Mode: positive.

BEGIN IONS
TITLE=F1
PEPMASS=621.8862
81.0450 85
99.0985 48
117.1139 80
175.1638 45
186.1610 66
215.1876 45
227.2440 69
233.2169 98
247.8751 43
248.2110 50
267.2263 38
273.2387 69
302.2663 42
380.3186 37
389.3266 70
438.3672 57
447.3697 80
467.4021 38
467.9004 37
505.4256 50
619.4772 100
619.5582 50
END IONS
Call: Fragments with one fitting formula: 117.1139 C4H13N4+, 81.0450 C4H5N2+. Observed at 578 s.

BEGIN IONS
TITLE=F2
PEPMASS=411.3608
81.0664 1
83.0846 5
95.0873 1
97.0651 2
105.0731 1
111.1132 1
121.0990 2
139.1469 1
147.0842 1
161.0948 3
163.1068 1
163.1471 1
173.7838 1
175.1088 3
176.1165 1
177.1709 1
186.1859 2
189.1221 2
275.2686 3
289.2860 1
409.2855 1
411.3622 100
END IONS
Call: Ion formula probably C29H47O+. Observed at 579 s.

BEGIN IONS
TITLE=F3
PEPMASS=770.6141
87.0419 14
99.0768 6
117.0877 6
118.0882 5
175.1342 9
229.1436 5 C12H21O4+
250.2526 14 C17H32N+
262.2526 100 C18H32N+
263.2554 27
280.2627 17 C18H34NO+
328.3214 5 C20H42NO2+
572.5440 22
573.5405 8 C42H69+
574.5529 8 C38H72NO2+
590.4808 4
590.5507 55 C38H72NO3+
591.5520 23
592.5758 7
752.6072 53
753.6024 38
767.5095 5
767.5522 5
END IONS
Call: Likely formula C44H83NO9 ([M+H]+, ion C44H84NO9+). This scan alone may not settle the call. Estimated probability 0.82. Observed at 580 s.

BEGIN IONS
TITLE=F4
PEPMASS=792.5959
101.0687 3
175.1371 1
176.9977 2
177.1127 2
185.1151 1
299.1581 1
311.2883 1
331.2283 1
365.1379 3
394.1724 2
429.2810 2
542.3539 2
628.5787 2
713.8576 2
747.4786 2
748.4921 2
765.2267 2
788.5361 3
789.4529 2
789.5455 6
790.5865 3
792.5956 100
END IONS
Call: Ion formula probably C44H83NNaO9+. Another ion of the same compound would help confirm this. Observed at 580 s.

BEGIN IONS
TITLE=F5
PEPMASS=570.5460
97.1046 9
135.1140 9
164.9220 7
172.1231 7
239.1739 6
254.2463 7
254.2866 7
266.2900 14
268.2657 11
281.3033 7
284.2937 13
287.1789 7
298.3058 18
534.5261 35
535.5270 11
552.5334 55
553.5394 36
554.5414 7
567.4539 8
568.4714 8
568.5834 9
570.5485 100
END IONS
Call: Mass differences fit H2O to 552.5334, 2 H2O to 534.5261. Candidate ion formulas, none certain: C35H72NO4+ (score 0.93, explains 40%). If right, neutral C35H71NO4, [M+H]+. If C35H72NO4+: peaks explained: 552.5334 C35H70NO3+, 534.5261 C35H68NO2+, 284.2937 C18H38NO+, 254.2463 C16H32NO+. Observed at 581 s.

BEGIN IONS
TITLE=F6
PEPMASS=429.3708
137.0970 5
139.0772 2
151.0735 2
152.0797 1
163.1098 5
164.0825 6 C10H12O2+•
165.0902 46 C10H13O2+
166.0979 2
167.0957 3
177.0914 5 C11H13O2+
187.1478 2
190.0981 2
191.1026 2
204.1095 2
205.1229 4 C13H17O2+
219.1251 3
303.2446 2
401.3438 2
415.2706 2
427.2433 3
427.3021 17
429.3722 100 C29H49O2+ (precursor)
END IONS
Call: The ion is C29H49O2+. This scan alone may not settle the call. Estimated probability 0.96. Observed at 581 s.

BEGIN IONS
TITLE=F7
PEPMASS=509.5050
142.9373 91
174.9922 5
226.2184 13
243.2434 7 C14H31N2O+
253.1561 5
253.2614 14
254.2486 100 C16H32NO+
255.0479 4
255.2539 11
256.2603 5
265.1473 4
271.2766 18
281.2947 12 C18H37N2+
282.2791 84 C18H36NO+
283.2791 17
299.3025 24
300.3096 7
310.3100 23 C20H40NO+
489.2209 4
507.3596 4
507.7802 4
509.5060 73 C32H65N2O2+ (precursor)
END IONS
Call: [M+H]+ of C32H64N2O2; a weak lead is N-[2-(tetradecanoylamino)ethyl]hexadecanamide, CCCCCCCCCCCCCCCC(=O)NCCNC(=O)CCCCCCCCCCCCC or something close to it. This scan alone may not settle the call. Estimated probability 0.55. Observed at 582 s.
Chance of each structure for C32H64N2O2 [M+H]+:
N-[2-(tetradecanoylamino)ethyl]hexadecanamide, CCCCCCCCCCCCCCCC(=O)NCCNC(=O)CCCCCCCCCCCCC 0.55
other 0.45

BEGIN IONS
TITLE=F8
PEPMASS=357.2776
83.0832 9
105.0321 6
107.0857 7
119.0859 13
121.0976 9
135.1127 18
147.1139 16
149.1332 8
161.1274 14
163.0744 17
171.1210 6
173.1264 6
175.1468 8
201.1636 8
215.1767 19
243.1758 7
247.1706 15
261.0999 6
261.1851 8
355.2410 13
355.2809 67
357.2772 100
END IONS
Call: The ion is C24H37O2+. Observed at 582 s.

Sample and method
Organism or sample type: Homo sapiens
Instrument: maXis
Study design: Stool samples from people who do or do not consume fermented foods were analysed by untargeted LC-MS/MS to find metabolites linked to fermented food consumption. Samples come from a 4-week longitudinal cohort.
This injection: material: feces
Title: Danone fermentation study
